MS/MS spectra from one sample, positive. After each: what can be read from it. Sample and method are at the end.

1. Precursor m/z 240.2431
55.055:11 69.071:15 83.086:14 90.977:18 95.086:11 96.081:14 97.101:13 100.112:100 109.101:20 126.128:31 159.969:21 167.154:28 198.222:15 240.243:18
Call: Ion C14H30N3+, likely [M+H]+ of C14H29N3; structure open. Eluted at 310 s.
Peaks:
m/z 55.055 C4H7+
m/z 69.071 C5H9+
m/z 83.086 C6H11+
m/z 95.086 C7H11+
m/z 96.081 C6H10N+
m/z 97.101 C7H13+
m/z 100.112 C6H14N+
m/z 109.101 C8H13+
m/z 126.128 C8H16N+
m/z 167.154 C10H19N2+ (loss of C4H11N)
m/z 198.222 C13H28N+ (loss of CH2N2)
m/z 240.243 precursor

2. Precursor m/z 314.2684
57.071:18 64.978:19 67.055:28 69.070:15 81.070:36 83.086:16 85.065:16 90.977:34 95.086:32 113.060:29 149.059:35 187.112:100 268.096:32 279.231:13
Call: Tentative composition C18H36NO3+. Eluted at 311 s.
Peaks:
m/z 57.071 C4H9+
m/z 67.055 C5H7+
m/z 69.070 C5H9+
m/z 81.070 C6H9+
m/z 83.086 C6H11+
m/z 85.065 C5H9O+
m/z 95.086 C7H11+
m/z 113.060 C6H9O2+
m/z 279.231 C18H31O2+ (loss of H2O + NH3)

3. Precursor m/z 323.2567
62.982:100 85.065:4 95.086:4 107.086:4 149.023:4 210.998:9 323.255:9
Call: Ion formula C20H35O3+; adduct and structure open. A better scan would help confirm this. Some main peaks are unassigned, so the spectrum may be mixed. Eluted at 312 s.

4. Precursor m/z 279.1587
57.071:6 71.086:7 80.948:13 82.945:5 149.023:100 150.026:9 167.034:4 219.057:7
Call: Ion C16H23O4+, likely [M+H]+ of C16H22O4; structure open. Class: Benzene and substituted derivatives. Eluted at 312 s.
Possible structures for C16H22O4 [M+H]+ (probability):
0.30 Dibutyl phthalate, CCCCOC(=O)c1ccccc1C(=O)OCCCC
0.17 Diisobutyl phthalate, CC(C)COC(=O)c1ccccc1C(=O)OCC(C)C
0.53 something else
Peaks:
m/z 57.071 C4H9+
m/z 71.086 C5H11+
m/z 149.023 C8H5O3+
m/z 167.034 C8H7O4+

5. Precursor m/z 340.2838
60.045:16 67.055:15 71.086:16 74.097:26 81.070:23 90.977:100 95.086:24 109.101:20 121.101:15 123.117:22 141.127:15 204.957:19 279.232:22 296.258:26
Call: Ion C20H38NO3+, likely [M+H]+ of C20H37NO3; structure open. Eluted at 319 s.
Possible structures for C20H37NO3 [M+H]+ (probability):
0.19 12-hydroxy-1-(oxazetidin-2-yl)octadec-9-en-1-one, CCCCCCC(O)CC=CCCCCCCCC(=O)N1CCO1
0.81 something else
Peaks:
m/z 60.045 C2H6NO+
m/z 67.055 C5H7+
m/z 71.086 C5H11+
m/z 74.097 C4H12N+
m/z 81.070 C6H9+
m/z 95.086 C7H11+
m/z 109.101 C8H13+
m/z 121.101 C9H13+
m/z 123.117 C9H15+
m/z 141.127 C9H17O+
m/z 279.232 C18H31O2+ (loss of C2H7NO)

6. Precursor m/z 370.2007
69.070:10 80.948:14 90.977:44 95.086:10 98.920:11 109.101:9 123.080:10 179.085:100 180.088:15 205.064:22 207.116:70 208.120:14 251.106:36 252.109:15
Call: Tentative composition C22H28NO4+. This ion alone may not settle the call. Eluted at 322 s.
Peaks:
m/z 69.070 C5H9+
m/z 95.086 C7H11+
m/z 109.101 C8H13+
m/z 123.080 C8H11O+
m/z 179.085 C14H11+
m/z 207.116 C16H15+

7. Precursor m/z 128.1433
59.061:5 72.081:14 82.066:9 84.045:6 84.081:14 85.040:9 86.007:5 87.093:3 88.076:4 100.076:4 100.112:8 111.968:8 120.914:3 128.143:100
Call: Ion C8H18N+, likely [M+H]+ of C8H17N; structure open. Eluted at 347 s.

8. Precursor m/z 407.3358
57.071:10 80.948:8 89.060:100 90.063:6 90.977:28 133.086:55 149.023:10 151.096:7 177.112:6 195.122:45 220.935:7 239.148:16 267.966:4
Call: Tentatively Laureth-5, CCCCCCCCCCCCOCCOCCOCCOCCOCCO or a related isomer (C22H46O6, [M+H]+). Eluted at 354 s.
Possible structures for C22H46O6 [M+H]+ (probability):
0.56 Laureth-5, CCCCCCCCCCCCOCCOCCOCCOCCOCCO
0.44 something else
Peaks:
m/z 57.071 C4H9+
m/z 151.096 C6H15O4+
m/z 195.122 C8H19O5+

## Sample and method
Mass spectrometer: Q Exactive
Sample metadata: run type: blank
Project: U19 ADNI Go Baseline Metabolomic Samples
